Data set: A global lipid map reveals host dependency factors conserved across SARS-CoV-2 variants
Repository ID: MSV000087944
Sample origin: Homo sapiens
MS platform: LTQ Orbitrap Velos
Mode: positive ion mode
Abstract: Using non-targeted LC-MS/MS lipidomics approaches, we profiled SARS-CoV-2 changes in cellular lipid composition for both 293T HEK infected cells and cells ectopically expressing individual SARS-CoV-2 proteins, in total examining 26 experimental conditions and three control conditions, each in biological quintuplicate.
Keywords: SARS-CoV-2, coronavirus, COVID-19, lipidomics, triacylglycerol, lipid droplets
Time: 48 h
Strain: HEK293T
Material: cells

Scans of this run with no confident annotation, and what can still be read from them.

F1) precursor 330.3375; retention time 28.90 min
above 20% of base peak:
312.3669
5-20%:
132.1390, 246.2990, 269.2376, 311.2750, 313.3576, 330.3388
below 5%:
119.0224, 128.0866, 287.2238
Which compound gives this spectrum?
Tentative composition C20H44NO2+. Much of the strong signal is not assigned to this ion.

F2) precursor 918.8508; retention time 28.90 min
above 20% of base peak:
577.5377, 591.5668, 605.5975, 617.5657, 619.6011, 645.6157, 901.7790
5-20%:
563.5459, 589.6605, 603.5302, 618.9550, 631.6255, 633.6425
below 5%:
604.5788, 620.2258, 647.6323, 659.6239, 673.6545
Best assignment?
Tentative composition C58H112NO6+.

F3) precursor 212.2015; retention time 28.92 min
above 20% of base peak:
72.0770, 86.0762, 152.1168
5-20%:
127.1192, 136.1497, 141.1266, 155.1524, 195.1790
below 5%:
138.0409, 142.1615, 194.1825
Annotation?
Tentative composition C13H26NO+. Much of the strong signal is not assigned to this ion.

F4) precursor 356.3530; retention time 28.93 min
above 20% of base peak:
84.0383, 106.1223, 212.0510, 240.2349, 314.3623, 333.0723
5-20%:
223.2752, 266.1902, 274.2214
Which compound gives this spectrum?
Tentative composition C22H46NO2+. Much of the strong signal is not assigned to this ion.

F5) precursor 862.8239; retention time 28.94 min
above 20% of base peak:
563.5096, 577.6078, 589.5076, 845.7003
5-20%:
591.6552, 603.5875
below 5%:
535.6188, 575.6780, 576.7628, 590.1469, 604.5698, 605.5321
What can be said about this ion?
Ion formula C55H108NO5+; adduct and structure open. This scan alone may not settle the call. Much of the strong signal is not assigned to this ion.

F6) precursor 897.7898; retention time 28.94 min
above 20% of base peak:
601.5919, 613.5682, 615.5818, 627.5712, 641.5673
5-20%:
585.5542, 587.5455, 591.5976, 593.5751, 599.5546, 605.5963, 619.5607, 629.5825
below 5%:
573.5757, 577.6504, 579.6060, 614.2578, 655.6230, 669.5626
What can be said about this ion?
Ion formula C56H106NaO6+; adduct and structure open. Another ion of the same compound would help confirm this.

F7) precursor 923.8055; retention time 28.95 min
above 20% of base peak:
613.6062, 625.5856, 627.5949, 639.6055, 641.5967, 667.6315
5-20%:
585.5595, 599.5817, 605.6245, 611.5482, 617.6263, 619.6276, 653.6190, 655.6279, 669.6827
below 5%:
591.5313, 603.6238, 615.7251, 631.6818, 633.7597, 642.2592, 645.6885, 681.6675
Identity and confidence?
Ion formula C58H108NaO6+; adduct and structure open. Another ion of the same compound would help confirm this.

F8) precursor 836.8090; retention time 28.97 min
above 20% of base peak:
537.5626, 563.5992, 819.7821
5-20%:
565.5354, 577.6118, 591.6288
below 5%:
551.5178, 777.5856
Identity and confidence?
Tentative composition C53H106NO5+. This scan alone may not settle the call.

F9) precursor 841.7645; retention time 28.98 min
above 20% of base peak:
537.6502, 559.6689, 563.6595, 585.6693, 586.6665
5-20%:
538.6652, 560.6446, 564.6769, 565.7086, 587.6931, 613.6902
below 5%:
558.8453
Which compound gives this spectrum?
Tentative composition C53H102NaO5+. Another ion of the same compound would help confirm this.

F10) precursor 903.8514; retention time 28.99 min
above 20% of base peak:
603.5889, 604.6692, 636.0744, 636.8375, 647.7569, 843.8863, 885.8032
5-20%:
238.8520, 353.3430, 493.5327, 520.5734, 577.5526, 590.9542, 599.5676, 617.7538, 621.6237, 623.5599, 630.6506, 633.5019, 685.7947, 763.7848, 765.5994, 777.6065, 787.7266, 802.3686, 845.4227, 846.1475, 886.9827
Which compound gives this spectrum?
Tentative composition C57H111N2O5+. Another ion of the same compound would help confirm this.

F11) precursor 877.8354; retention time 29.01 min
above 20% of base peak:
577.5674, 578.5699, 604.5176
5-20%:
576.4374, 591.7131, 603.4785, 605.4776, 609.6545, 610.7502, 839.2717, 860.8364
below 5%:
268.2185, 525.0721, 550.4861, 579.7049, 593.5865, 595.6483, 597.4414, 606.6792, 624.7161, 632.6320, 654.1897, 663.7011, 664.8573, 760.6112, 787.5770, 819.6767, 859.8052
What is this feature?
Tentative composition C55H109N2O5+. This scan alone may not settle the call.

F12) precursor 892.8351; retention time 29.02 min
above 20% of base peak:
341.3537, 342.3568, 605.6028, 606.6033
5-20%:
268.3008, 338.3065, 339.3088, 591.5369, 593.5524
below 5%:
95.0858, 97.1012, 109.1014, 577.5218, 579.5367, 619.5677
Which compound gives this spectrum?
Ion formula C56H110NO6+; adduct and structure open. Much of the strong signal is not assigned to this ion.

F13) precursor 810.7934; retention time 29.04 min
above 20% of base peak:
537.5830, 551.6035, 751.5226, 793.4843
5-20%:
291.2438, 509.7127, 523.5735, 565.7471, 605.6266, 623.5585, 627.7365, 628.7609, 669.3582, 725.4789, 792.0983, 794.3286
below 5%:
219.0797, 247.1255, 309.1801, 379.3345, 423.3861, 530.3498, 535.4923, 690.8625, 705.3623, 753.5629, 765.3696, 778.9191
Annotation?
Tentative composition C51H104NO5+.

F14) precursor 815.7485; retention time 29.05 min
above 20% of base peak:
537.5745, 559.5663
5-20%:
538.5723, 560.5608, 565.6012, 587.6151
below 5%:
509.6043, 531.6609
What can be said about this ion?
Tentative composition C51H100NaO5+. Another ion of the same compound would help confirm this.

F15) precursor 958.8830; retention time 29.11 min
above 20% of base peak:
603.5439, 631.6039 [C42H79O3+], 659.6218 [C40H83O6+], 941.8494
5-20%:
575.5094, 577.5209 [C37H69O4+], 685.6036, 687.6384
below 5%:
605.7067, 657.6232, 923.9592
What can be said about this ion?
Tentative composition C61H116NO6+. This scan alone may not settle the call. Confidence 0.84.
